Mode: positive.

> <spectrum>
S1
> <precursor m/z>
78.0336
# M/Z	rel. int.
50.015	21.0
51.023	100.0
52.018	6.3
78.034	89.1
Tentative composition C5H4N+. RT = 8.7 min.
Fragment ions: 50.015 C4H2+• | 51.023 C4H3+ (loss of HCN) | 78.034 C5H4N+ precursor

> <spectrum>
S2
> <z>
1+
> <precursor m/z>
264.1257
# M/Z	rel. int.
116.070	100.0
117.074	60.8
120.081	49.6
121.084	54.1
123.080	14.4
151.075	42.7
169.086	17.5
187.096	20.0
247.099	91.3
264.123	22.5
Tentative composition C11H22NO4S+. RT = 8.7 min.
Fragment ions: 116.070 C5H10NO2+ (loss of C6H12O2S) | 117.074 C6H13S+ (loss of C5H9NO4) | 120.081 C8H10N+ (loss of C3H12O4S) | 123.080 C8H11O+ (loss of C3H11NO3S) | 151.075 C9H11O2+ (loss of C2H11NO2S) | 169.086 C9H13O3+ (loss of C2H9NOS) | 187.096 C9H15O4+ (loss of C2H7NS) | 247.099 C11H19O4S+ (loss of NH3) | 264.123 C11H22NO4S+ precursor

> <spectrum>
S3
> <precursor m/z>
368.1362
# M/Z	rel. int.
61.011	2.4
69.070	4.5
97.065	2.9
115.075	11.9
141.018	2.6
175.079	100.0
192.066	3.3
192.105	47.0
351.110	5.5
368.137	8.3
Neutral losses: C6H8O6 to 192.105. Ranked ion formulas (unconfirmed): C14H26NO8S+ (81% of fragment height). If C14H26NO8S+: assigned ions: 351.110 C14H23O8S+, 192.105 C8H18NO2S+, 175.079 C8H15O2S+, 115.075 C6H11O2+, 69.070 C5H9+. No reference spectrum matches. RT = 8.5 min

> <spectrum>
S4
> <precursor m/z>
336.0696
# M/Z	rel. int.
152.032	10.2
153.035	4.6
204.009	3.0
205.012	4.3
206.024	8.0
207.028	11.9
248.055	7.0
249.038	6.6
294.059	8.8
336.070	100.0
Tentative composition C13H16N2NaO5S+. What was isolated is the M+1 isotope of that ion. RT = 8.6 min

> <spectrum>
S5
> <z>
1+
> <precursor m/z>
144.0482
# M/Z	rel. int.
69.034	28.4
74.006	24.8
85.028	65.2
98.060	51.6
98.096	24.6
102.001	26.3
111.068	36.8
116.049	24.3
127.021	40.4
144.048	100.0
Neutral losses: NH3 to 127.021, C3H6 to 102.001. Low-mass fragments fit 98.060 C5H8NO+, 69.034 C4H5O+. No confident formula. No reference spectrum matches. RT = 8.6 min

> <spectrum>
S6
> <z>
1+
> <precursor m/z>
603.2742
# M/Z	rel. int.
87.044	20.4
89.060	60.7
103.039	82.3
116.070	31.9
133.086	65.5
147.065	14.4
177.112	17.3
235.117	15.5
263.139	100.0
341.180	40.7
Low-mass fragments fit 147.065 C6H11O4+, 133.086 C6H13O3+, 116.070 C5H10NO2+, 103.039 C4H7O3+, 89.060 C4H9O2+, 87.044 C4H7O2+. Commonly read as 133.086 (polyethylene glycol unit), 89.060 (polyethylene glycol unit), though other structures fit. Ranked ion formulas (unconfirmed): C27H43N2O13+ (94% of fragment height). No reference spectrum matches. RT = 8.8 min

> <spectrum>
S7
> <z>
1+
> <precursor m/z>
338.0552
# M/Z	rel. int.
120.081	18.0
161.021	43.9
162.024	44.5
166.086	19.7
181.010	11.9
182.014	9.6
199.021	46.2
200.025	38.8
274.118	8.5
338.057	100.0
Neutral losses: C6H8O6 to 162.024. Low-mass fragments fit 166.086 C9H12NO2+, 120.081 C8H10N+. Commonly read as 120.081 (phenylalanine immonium), though other structures fit. No confident formula. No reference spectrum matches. RT = 8.6 min

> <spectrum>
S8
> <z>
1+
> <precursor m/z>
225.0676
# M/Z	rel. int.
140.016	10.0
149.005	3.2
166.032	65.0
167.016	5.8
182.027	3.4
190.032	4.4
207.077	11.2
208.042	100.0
Ion C10H13N2O2S+, likely [M+H]+ of C10H12N2O2S; structure open. RT = 8.6 min.
Fragment ions: 140.016 C6H6NOS+ (loss of C4H7NO) | 166.032 C8H8NOS+ (loss of C2H5NO) | 167.016 C8H7O2S+ (loss of C2H6N2) | 190.032 C10H8NOS+ (loss of H2O + NH3) | 208.042 C10H10NO2S+ (loss of NH3)

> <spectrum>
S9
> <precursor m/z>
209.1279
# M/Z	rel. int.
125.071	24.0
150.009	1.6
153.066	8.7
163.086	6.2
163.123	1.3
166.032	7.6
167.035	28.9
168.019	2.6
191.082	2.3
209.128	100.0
Ion formula C11H17N2O2+; adduct and structure open. A better scan would help confirm this. RT = 8.6 min.
Fragment ions: 125.071 C6H9N2O+ (loss of C5H8O) | 153.066 C7H9N2O2+ (loss of C4H8) | 163.086 C9H11N2O+ (loss of C2H6O) | 163.123 C10H15N2+ (loss of CH2O2) | 209.128 C11H17N2O2+ precursor

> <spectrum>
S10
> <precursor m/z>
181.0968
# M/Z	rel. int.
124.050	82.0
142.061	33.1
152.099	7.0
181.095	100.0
Tentative composition C9H13N2O2+. RT = 8.3 min

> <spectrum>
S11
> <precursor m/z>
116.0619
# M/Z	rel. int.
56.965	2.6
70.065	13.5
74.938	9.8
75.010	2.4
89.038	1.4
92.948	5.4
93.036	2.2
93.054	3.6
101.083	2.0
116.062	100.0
Low-mass fragments fit 89.038 C7H5+. No confident formula. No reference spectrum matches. RT = 8.3 min

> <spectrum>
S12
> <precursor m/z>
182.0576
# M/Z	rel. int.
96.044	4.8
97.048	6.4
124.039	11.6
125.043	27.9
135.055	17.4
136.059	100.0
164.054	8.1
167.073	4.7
Tentative composition C6H13ClNO3+. Another ion of the same compound would help confirm this. Much of the strong signal is not assigned to this ion. RT = 8.7 min

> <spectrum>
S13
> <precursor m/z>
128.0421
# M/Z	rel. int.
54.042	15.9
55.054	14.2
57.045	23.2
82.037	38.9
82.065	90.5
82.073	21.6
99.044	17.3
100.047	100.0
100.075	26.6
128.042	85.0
Ion formula C6H7O3+; adduct and structure open. What was isolated is the M+1 isotope of that ion. RT = 8.5 min

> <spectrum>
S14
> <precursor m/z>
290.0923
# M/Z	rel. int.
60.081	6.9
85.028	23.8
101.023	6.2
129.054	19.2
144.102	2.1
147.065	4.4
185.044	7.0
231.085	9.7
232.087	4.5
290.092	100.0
Low-mass fragments fit 85.028 C4H5O2+, 60.081 C3H10N+. Commonly read as 85.028 (the acylcarnitine marker), though other structures fit. No confident formula. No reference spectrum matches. RT = 8.3 min

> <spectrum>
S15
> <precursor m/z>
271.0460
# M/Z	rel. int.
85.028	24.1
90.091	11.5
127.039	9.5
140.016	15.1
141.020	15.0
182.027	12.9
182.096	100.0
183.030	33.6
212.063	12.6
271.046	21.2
Low-mass fragments fit 127.039 C6H7O3+, 85.028 C4H5O2+. No confident formula. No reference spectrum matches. RT = 8.5 min

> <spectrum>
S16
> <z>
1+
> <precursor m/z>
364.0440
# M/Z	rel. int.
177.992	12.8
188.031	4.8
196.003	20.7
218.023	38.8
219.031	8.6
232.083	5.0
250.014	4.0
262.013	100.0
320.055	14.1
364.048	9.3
Neutral losses: CO2 to 320.055. Ranked ion formulas (unconfirmed): C11H14N3O9S+ (83% of fragment height). The first would be C11H13N3O9S as [M+H]+. If C11H14N3O9S+: main product ions: 320.055 C10H14N3O7S+, 262.013 C7H8N3O6S+, 219.031 C8H11O5S+, 218.023 C6H8N3O4S+, 177.992 C3H4N3O4S+. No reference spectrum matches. RT = 8.6 min

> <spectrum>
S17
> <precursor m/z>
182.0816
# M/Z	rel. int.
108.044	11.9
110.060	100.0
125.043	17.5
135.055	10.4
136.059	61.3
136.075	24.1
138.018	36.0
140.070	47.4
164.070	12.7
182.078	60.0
Neutral losses: H2O to 164.070, C2H2O to 140.070. Low-mass fragments fit 140.070 C7H10NO2+, 110.060 C6H8NO+, 108.044 C6H6NO+. No confident formula. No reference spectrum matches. RT = 8.8 min

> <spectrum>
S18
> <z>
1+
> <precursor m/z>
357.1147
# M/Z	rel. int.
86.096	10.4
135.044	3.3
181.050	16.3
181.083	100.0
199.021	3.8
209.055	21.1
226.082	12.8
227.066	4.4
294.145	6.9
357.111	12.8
Neutral losses: C6H8O6 to 181.083. Low-mass fragments fit 86.096 C5H12N+. No confident formula. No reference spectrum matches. RT = 8.8 min

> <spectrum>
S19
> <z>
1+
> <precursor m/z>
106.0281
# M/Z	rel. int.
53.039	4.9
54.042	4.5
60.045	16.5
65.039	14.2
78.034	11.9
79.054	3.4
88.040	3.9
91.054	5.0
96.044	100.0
Neutral losses: CO to 78.034. Low-mass fragments fit 78.034 C5H4N+. No confident formula. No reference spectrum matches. RT = 8.7 min

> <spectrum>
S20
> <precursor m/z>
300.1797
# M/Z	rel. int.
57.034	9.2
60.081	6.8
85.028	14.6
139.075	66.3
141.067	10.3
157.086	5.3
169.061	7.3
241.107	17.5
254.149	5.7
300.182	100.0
Neutral losses: C3H9N to 241.107. Ranked ion formulas (unconfirmed): C15H26NO5+ (55% of fragment height). If C15H26NO5+: fragment formulas: 241.107 C12H17O5+, 157.086 C8H13O3+, 139.075 C8H11O2+, 85.028 C4H5O2+, 60.081 C3H10N+, 57.034 C3H5O+. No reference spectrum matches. RT = 8.7 min

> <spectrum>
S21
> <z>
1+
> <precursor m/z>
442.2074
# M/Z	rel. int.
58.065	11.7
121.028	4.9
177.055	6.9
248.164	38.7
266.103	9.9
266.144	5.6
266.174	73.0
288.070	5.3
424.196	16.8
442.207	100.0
Ranked ion formulas (unconfirmed): C21H32NO9+ (78% of fragment height). If C21H32NO9+: fragments: 424.196 C21H30NO8+, 266.174 C15H24NO3+, 266.103 C13H16NO5+, 248.164 C15H22NO2+, 177.055 C10H9O3+, 121.028 C7H5O2+, 58.065 C3H8N+. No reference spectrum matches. RT = 8.5 min

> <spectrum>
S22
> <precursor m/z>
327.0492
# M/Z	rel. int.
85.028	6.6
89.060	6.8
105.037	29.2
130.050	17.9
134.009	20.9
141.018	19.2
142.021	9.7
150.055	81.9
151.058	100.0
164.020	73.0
Low-mass fragments fit 141.018 C6H5O4+, 130.050 C5H8NO3+, 89.060 C4H9O2+, 85.028 C4H5O2+. No confident formula. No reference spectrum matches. RT = 8.5 min

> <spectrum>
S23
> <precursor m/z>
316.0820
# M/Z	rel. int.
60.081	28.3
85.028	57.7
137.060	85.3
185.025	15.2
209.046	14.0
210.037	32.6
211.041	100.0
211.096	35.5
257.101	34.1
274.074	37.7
Low-mass fragments fit 137.060 C8H9O2+, 85.028 C4H5O2+, 60.081 C3H10N+. Commonly read as 85.028 (the acylcarnitine marker), though other structures fit. No confident formula. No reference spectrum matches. RT = 8.6 min

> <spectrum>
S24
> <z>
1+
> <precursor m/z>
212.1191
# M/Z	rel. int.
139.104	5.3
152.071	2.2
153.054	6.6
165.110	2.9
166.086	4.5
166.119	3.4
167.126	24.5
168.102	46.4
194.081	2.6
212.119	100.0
No confident formula. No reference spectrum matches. RT = 8.7 min

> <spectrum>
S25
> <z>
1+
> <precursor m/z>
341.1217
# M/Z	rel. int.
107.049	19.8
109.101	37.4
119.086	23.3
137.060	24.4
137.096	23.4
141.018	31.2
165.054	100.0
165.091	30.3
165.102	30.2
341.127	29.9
Neutral losses: C6H8O6 to 165.091. Low-mass fragments fit 165.102 C9H13N2O+, 141.018 C6H5O4+, 137.096 C9H13O+, 137.060 C8H9O2+, 119.086 C9H11+, 109.101 C8H13+, 107.049 C7H7O+. No confident formula. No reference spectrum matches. RT = 8.4 min

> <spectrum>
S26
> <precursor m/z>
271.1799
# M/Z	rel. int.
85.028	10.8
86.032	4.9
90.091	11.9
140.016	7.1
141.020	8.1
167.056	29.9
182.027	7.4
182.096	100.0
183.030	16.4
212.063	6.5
Tentatively Doxylamine, CN(C)CCOC(C)(c1ccccc1)c1ccccn1 (C17H22N2O, [M+H]+). Class: Benzene and substituted derivatives. RT = 8.5 min.
Ranked candidates for C17H22N2O [M+H]+: Doxylamine, CN(C)CCOC(C)(c1ccccc1)c1ccccn1 (0.58) | N,N-dimethyl-2-(1-phenyl-1-pyridin-4-ylethoxy)ethanamine, CN(C)CCOC(C)(c1ccccc1)c1ccncc1 (0.07) | CNCCCOC(C)(c1ccccc1)c1ccccn1 (in silico) (0.04) | something else (0.31)
Fragment ions: 90.091 C4H12NO+ (loss of C13H11N) | 182.096 C13H12N+ (loss of C4H11NO)

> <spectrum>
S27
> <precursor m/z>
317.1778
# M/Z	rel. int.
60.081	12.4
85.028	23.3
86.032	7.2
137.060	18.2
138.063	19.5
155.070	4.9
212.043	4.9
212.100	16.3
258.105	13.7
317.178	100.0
Neutral losses: C3H9N to 258.105. Low-mass fragments fit 155.070 C8H11O3+, 85.028 C4H5O2+, 60.081 C3H10N+. Commonly read as 85.028 (the acylcarnitine marker), though other structures fit. No confident formula. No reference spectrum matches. RT = 8.6 min

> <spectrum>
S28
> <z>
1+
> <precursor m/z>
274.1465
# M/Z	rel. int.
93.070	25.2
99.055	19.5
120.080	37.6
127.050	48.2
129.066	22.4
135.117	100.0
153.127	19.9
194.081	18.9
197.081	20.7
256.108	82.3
Low-mass fragments fit 153.127 C10H17O+, 135.117 C10H15+, 93.070 C7H9+. No confident formula. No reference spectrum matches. RT = 8.9 min

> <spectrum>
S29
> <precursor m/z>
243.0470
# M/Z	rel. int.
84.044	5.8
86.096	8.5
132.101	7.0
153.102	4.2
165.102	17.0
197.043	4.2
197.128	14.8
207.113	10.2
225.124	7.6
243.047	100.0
Neutral losses: CH2O2 to 197.043. Low-mass fragments fit 84.044 C4H6NO+. Commonly read as 84.044 (glutamate or glutamine fragment), though other structures fit. No confident formula. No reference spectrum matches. RT = 8.3 min

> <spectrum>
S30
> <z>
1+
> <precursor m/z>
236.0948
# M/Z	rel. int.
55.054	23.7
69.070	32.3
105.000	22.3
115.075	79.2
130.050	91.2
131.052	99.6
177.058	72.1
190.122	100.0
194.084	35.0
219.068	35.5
Ion C9H18NO4S+, likely [M+H]+ of C9H17NO4S; structure open. Class: Carboxylic acids and derivatives. RT = 8.4 min.
Ranked candidates for C9H17NO4S [M+H]+: 2-acetamido-3-(4-hydroxybutan-2-ylsulfanyl)propanoic acid, CC(=O)NC(CSC(C)CCO)C(=O)O (0.12) | CC(=O)NC(CSCC(C)CO)C(=O)O (0.05) | something else (0.83)
Fragment ions: 55.054 C4H7+ (loss of C5H11NO4S) | 69.070 C5H9+ (loss of C4H9NO4S) | 105.000 C3H5O2S+ (loss of C6H13NO2) | 115.075 C6H11O2+ (loss of C3H7NO2S) | 130.050 C5H8NO3+ (loss of C4H10OS) | 131.052 C6H11OS+ (loss of C3H7NO3) | 177.058 C7H13O3S+ (loss of C2H5NO) | 194.084 C7H16NO3S+ (loss of C2H2O) | 219.068 C9H15O4S+ (loss of NH3)

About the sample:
Sample origin: Homo sapiens
Material: urine
Treatment: nonsmokers
Method: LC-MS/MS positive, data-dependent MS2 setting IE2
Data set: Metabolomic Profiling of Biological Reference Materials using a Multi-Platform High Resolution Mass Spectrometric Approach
Tags: Metabolomics, Biofluid
Accession: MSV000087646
